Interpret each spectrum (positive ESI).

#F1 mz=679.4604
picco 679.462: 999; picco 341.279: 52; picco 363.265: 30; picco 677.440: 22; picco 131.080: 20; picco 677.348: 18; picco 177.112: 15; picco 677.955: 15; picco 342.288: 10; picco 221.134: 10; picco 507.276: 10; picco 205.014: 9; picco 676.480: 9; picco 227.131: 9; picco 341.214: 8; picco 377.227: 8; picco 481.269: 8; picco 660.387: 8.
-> Ion formula probably C33H68NaO12+. Another ion of the same compound would help confirm this. Retention 6.0 min.

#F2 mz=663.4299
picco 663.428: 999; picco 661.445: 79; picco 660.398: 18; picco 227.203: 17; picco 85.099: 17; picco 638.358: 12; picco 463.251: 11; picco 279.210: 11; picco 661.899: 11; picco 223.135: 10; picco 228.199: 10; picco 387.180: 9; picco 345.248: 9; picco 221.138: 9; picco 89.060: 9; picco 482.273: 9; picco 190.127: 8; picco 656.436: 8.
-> Ion formula probably C32H64NaO12+. Another ion of the same compound would help confirm this. Retention 6.1 min.

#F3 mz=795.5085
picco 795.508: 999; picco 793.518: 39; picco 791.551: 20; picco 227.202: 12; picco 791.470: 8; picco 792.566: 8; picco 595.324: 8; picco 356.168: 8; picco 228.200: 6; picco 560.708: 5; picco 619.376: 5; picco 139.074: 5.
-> Composition C38H76NaO15+; not identified further. Another ion of the same compound would help confirm this. Retention 6.1 min.

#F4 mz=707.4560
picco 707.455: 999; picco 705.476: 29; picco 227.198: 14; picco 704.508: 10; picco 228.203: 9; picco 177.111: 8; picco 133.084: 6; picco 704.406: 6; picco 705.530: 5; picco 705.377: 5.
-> Ion formula probably C34H68NaO13+. This scan alone may not settle the call. Retention 6.1 min.

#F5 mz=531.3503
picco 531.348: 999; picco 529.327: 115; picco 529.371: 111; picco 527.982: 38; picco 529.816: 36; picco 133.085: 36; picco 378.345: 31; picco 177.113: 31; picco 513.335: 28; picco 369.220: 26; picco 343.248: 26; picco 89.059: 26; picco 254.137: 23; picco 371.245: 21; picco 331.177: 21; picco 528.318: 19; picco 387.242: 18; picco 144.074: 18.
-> Composition C26H52NaO9+; not identified further. Another ion of the same compound would help confirm this. Retention 6.1 min.

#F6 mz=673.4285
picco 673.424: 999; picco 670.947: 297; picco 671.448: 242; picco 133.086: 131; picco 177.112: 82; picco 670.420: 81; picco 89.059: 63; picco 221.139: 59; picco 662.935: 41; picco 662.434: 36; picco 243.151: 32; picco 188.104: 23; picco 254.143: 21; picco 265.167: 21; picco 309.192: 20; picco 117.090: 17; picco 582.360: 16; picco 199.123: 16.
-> Low-mass fragments fit 133.086 C6H13O3+, 89.059 C4H9O2+. Often a marker: 133.086 (polyethylene glycol unit), 89.059 (polyethylene glycol unit); isomers are possible. Retention 6.2 min.

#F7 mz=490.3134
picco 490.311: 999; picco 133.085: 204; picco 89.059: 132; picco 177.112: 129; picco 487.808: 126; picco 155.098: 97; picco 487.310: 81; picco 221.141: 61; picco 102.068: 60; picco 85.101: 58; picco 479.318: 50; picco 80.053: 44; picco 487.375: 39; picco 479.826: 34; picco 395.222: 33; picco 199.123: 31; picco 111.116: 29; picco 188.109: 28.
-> Low-mass fragments fit 111.116 C8H15+, 89.059 C4H9O2+, 85.101 C6H13+. Often a marker: 89.059 (polyethylene glycol unit); isomers are possible. Retention 6.0 min.

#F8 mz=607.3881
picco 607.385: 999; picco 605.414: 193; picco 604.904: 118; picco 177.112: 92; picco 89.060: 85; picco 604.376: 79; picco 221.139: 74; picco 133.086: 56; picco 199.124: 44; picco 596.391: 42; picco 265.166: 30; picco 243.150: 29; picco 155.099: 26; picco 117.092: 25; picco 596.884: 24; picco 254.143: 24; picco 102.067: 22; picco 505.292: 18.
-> Low-mass fragments fit 133.086 C6H13O3+, 89.060 C4H9O2+. Often a marker: 133.086 (polyethylene glycol unit), 89.060 (polyethylene glycol unit); isomers are possible. Retention 6.2 min.

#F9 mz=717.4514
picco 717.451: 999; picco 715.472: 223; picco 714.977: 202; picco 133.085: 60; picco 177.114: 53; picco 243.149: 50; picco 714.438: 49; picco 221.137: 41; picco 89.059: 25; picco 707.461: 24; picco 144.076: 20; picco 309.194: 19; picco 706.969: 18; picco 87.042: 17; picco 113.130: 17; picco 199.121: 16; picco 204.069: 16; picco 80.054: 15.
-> Low-mass fragments fit 144.076 C5H10N3O2+, 89.059 C4H9O2+. Retention 6.2 min.

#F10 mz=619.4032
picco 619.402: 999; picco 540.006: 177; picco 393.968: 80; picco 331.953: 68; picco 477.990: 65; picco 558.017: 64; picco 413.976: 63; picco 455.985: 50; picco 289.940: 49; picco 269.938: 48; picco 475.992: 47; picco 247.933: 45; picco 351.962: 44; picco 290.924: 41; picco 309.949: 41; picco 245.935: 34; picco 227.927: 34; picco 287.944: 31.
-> Ion formula probably C30H60NaO11+. This scan alone may not settle the call. Retention 6.1 min.

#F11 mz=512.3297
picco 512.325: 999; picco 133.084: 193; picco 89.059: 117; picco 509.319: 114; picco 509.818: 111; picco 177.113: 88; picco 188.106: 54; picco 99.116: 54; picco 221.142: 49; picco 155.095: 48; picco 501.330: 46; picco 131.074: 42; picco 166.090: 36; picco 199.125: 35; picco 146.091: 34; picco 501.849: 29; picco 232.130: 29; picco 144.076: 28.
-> Low-mass fragments fit 144.076 C5H10N3O2+. Retention 6.0 min.

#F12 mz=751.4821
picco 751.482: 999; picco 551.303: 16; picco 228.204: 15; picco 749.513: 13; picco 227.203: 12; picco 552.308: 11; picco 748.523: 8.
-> Ion formula probably C36H72NaO14+. This scan alone may not settle the call. Retention 6.1 min.

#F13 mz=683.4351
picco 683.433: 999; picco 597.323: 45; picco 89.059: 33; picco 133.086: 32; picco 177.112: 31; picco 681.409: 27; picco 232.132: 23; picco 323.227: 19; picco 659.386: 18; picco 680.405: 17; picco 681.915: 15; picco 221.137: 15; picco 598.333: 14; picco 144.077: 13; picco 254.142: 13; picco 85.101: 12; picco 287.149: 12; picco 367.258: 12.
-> Ion formula probably C37H63O11+. This scan alone may not settle the call. Retention 6.2 min.

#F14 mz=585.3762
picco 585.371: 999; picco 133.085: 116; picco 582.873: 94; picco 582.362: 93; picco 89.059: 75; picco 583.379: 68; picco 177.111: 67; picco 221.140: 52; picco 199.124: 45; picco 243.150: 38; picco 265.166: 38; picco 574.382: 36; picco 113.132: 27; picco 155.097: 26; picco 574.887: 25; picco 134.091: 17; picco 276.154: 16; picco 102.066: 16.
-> Low-mass fragments fit 113.132 C8H17+, 102.066 C3H8N3O+. Retention 6.2 min.

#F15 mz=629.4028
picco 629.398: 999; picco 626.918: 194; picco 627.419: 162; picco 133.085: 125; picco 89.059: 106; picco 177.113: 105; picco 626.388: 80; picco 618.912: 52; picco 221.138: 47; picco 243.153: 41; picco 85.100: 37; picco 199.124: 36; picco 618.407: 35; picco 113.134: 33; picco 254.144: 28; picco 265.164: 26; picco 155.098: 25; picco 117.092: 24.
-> Low-mass fragments fit 89.059 C4H9O2+, 85.100 C6H13+. Often a marker: 89.059 (polyethylene glycol unit); isomers are possible. Retention 6.2 min.
